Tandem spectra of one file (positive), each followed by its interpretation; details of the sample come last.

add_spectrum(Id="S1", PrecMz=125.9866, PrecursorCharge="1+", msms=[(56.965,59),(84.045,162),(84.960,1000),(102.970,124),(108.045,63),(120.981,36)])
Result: Probably not a sample metabolite as such: calcium adduct ion, CaC3H4NO2+. Eluted at 4.6 min.

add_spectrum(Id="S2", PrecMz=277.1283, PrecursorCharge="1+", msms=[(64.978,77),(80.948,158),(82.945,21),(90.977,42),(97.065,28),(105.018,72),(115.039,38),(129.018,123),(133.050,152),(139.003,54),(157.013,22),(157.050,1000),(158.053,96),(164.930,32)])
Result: Likely Triethyl citrate, CCOC(=O)CC(O)(CC(=O)OCC)C(=O)OCC (C12H20O7, [M+H]+). Class: Carboxylic acids and derivatives. Eluted at 4.7 min.
Candidates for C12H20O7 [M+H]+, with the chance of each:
Triethyl citrate, CCOC(=O)CC(O)(CC(=O)OCC)C(=O)OCC: 0.84
other: 0.16
Fragment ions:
105.018 = C3H5O4+
129.018 = C5H5O4+
133.050 = C5H9O4+
157.050 = C7H9O4+

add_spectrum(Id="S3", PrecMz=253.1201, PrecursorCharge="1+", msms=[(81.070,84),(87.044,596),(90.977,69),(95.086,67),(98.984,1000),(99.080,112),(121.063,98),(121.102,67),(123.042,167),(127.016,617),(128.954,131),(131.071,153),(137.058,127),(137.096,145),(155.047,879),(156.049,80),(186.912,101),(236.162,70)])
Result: Likely formula C10H21O5P ([M+H]+, ion C10H22O5P+). Class: Organic phosphoric acids and derivatives. Eluted at 4.8 min.
Candidates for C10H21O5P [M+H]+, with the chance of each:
diethoxyphosphoryl hexanoate, CCCCCC(=O)OP(=O)(OCC)OCC: 0.06
diethyl [(1S,2R)-2-hydroxycyclohexyl] phosphate, CCOP(=O)(OCC)OC1CCCCC1O: 0.05
other: 0.89
Fragment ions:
81.070 = C6H9+
87.044 = C4H7O2+
95.086 = C7H11+
98.984 = H4O4P+
99.080 = C6H11O+
121.102 = C9H13+
127.016 = C2H8O4P+
137.096 = C9H13O+
155.047 = C4H12O4P+ (loss of C6H10O)

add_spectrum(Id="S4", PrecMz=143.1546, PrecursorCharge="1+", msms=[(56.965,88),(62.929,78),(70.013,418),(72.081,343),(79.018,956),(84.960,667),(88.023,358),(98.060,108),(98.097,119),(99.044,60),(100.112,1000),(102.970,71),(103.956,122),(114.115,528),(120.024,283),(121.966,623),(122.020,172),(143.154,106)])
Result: Likely formula C8H18N2 ([M+H]+, ion C8H19N2+). Much of the strong signal is not assigned to this ion. Eluted at 4.8 min.

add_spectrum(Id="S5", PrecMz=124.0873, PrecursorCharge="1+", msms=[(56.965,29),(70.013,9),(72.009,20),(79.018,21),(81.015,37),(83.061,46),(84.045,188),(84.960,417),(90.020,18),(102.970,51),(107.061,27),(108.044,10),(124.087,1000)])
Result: Ion formula probably C6H10N3+. This spectrum alone may not be enough to confirm it. Eluted at 4.8 min.

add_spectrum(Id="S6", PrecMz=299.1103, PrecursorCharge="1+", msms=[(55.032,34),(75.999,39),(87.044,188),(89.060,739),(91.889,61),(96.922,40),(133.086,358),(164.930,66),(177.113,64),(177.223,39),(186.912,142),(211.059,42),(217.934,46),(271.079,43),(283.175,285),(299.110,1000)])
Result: Likely Triethyl citrate, CCOC(=O)CC(O)(CC(=O)OCC)C(=O)OCC (C12H20O7, [M+Na]+). Class: Carboxylic acids and derivatives. This ion alone may not settle the call. Eluted at 4.7 min.
Fragment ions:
87.044 = C4H7O2+ (*CC(=O)OCC)
89.060 = C4H9O2+ (*CC(=O)OCC)
133.086 = C6H13O3+
177.113 = C8H17O4+
211.059 = C8H12NaO5+ (loss of C4H8O2)
271.079 = C10H16NaO7+ (loss of C2H4)
299.110 = precursor

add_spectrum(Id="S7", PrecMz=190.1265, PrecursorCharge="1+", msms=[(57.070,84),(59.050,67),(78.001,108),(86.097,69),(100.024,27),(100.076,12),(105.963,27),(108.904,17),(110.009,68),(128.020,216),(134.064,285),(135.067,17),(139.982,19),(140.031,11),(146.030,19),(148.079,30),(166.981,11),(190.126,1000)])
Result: Ion formula probably C9H20NOS+. Eluted at 4.8 min.
Candidates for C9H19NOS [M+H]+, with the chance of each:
dibutylcarbamothioic S-acid, CCCCN(CCCC)C(=O)S: 0.15
other: 0.85
Fragment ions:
57.070 = C4H9+
59.050 = C3H7O+
78.001 = CH4NOS+
86.097 = C5H12N+
100.076 = C5H10NO+ (loss of C4H10S)
134.064 = C5H12NOS+ (loss of C4H8)
148.079 = C6H14NOS+ (loss of C3H6)
190.126 = precursor

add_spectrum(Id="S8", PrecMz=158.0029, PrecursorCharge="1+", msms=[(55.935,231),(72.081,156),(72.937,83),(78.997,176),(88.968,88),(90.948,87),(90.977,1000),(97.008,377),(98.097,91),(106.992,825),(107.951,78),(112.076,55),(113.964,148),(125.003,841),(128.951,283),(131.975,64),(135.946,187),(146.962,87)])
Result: No annotation. Eluted at 4.5 min.

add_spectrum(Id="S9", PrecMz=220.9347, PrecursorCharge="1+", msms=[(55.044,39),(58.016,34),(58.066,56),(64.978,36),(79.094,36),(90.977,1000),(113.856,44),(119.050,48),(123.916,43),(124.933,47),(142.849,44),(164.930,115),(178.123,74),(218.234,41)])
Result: Likely inorganic or metal-containing ion. This scan alone may not settle the call. Eluted at 4.5 min.

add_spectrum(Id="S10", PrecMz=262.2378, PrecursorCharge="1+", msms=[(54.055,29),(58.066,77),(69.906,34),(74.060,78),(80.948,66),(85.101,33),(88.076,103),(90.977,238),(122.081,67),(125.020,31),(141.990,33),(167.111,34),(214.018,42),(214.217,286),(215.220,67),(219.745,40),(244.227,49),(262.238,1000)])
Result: Ion formula probably C14H32NO3+. This scan alone may not settle the call. Eluted at 4.5 min.
Fragment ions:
58.066 = C3H8N+
74.060 = C3H8NO+
85.101 = C6H13+
88.076 = C4H10NO+
122.081 = C4H12NO3+
214.217 = C13H28NO+ (loss of CH4O2)
244.227 = C14H30NO2+ (loss of H2O)
262.238 = precursor

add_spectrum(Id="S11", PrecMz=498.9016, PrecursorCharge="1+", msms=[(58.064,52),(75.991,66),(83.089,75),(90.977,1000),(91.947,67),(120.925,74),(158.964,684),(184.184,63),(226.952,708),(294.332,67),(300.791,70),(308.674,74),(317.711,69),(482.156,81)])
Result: Probably not a sample metabolite as such: salt cluster ion, C7H3O10F6Na6+. Eluted at 4.5 min.

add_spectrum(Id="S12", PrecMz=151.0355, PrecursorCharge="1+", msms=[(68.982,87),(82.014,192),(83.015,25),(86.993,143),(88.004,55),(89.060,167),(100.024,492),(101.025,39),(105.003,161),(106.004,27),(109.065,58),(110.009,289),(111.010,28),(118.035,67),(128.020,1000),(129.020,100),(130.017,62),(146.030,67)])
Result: Probably not a sample metabolite as such: magnesium adduct ion, MgC5H7N2O2+. Eluted at 4.8 min.

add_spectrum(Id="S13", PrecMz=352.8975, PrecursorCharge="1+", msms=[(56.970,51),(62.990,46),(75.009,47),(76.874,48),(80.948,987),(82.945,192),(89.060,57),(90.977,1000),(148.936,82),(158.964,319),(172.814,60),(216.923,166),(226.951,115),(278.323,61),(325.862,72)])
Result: Likely inorganic or metal-containing ion. Eluted at 4.7 min.

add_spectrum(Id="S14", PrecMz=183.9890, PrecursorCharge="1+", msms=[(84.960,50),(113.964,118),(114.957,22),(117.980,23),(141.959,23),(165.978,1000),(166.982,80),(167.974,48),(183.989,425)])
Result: Likely inorganic or metal-containing ion. Eluted at 4.6 min.

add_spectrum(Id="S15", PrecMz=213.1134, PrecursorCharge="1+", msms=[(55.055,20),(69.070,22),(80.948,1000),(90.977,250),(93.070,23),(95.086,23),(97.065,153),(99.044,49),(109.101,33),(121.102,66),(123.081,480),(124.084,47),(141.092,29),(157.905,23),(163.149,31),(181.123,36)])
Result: Ion formula probably C11H17O4+. This spectrum alone may not be enough to confirm it. Much of the strong signal is not assigned to this ion. Eluted at 4.6 min.

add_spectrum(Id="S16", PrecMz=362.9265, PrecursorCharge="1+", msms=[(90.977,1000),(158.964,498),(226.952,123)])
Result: Probably not a sample metabolite as such: salt cluster ion, C5H5O10Na6+. Eluted at 4.5 min.

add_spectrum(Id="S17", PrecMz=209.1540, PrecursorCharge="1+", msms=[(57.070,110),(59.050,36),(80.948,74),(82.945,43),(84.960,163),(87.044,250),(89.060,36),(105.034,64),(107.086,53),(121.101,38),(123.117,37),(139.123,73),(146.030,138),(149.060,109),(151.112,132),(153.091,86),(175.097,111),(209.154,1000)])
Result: Composition C13H21O2+; not identified further. This scan alone may not settle the call. Eluted at 4.8 min.
Candidates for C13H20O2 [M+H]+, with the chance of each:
CC(=O)C=CC12OC1(C)CCCC2(C)C: 0.42
4-methyl-2-(4-prop-1-en-2-ylcyclohexen-1-yl)-1,3-dioxolane, C=C(C)C1CC=C(C2OCC(C)O2)CC1: 0.14
8-(3-methylbut-2-enyl)-1,4-dioxaspiro[4.5]dec-7-ene, CC(C)=CCC1=CCC2(CC1)OCCO2: 0.05
other: 0.39
Fragment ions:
57.070 = C4H9+
59.050 = C3H7O+
87.044 = C4H7O2+
105.034 = C7H5O+
107.086 = C8H11+
121.101 = C9H13+ (loss of C4H8O2)
123.117 = C9H15+ (loss of C4H6O2)
151.112 = C10H15O+ (loss of C3H6O)
153.091 = C9H13O2+ (loss of C4H8)
209.154 = precursor

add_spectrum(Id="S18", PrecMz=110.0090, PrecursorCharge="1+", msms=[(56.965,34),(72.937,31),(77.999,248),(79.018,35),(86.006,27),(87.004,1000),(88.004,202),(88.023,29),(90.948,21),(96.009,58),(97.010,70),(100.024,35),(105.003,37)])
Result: Probably not a sample metabolite as such: magnesium adduct ion, MgC3H4NO2+. Eluted at 4.6 min.

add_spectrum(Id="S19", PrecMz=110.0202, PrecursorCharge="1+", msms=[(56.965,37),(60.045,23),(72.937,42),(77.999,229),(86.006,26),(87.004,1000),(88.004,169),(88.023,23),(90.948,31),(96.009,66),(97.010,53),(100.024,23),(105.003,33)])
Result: Probably not a sample metabolite as such: magnesium adduct ion, MgC2H4N3O+. This scan alone may not settle the call. Eluted at 4.8 min.

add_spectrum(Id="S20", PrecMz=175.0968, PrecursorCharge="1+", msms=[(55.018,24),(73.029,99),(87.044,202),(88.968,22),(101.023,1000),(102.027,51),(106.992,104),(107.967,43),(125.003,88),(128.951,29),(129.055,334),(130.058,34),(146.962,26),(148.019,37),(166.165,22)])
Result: Likely Diethyl succinate, CCOC(=O)CCC(=O)OCC (C8H14O4, [M+H]+). Eluted at 4.6 min.
Candidates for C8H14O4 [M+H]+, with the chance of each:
Diethyl succinate, CCOC(=O)CCC(=O)OCC: 0.70
other: 0.30
Fragment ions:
73.029 = C3H5O2+
87.044 = C4H7O2+ (*CC(=O)OCC)
101.023 = C4H5O3+ (loss of C4H10O)
129.055 = C6H9O3+ (loss of C2H6O)

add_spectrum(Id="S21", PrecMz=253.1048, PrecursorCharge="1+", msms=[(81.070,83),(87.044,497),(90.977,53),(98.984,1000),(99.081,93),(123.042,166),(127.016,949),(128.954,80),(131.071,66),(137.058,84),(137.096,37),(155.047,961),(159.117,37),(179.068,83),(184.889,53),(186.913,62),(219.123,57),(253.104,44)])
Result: Ion formula probably C11H18NaO5+. This spectrum alone may not be enough to confirm it. Eluted at 4.8 min.
Fragment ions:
81.070 = C6H9+
87.044 = C4H7O2+
99.081 = C6H11O+
123.042 = C5H8NaO2+
131.071 = C6H11O3+
137.058 = C6H10NaO2+
179.068 = C8H12NaO3+ (loss of C3H6O2)
253.104 = precursor

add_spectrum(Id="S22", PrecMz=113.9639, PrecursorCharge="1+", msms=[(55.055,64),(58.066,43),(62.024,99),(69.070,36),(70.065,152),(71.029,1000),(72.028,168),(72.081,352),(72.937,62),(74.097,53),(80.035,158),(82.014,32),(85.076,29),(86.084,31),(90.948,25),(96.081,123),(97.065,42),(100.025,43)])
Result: Unassigned. Eluted at 4.6 min.

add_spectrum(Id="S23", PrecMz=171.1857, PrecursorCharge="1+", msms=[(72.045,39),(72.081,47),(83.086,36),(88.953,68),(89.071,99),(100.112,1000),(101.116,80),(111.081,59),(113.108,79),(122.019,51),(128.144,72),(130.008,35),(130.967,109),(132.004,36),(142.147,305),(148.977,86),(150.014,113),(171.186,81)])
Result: Likely formula C10H22N2 ([M+H]+, ion C10H23N2+). Eluted at 4.7 min.
Candidates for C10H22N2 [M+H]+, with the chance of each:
N,N,N',N'-tetraethylethene-1,2-diamine, CCN(C=CN(CC)CC)CC: 0.17
other: 0.83
Fragment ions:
72.081 = C4H10N+ (loss of C6H13N)
100.112 = C6H14N+ (loss of C4H9N)
113.108 = C6H13N2+ (loss of C4H10)
128.144 = C8H18N+ (loss of C2H5N)
171.186 = precursor

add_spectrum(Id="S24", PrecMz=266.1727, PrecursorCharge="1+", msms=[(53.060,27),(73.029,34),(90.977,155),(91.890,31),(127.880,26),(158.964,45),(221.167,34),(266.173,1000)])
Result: Composition C13H25NNaO3+; not identified further. This ion alone may not settle the call. Eluted at 4.8 min.

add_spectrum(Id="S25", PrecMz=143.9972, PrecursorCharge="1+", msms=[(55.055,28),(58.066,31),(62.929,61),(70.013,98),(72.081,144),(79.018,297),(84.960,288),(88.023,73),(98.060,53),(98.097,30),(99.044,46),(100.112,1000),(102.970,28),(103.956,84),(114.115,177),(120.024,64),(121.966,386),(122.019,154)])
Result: Small ions: 79.018 C5H3O+. Eluted at 4.8 min.

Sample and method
Mass spectrometer: Q Exactive
Study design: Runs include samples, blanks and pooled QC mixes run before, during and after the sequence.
Dataset: Laboratory UC Berkeley Metabolomics
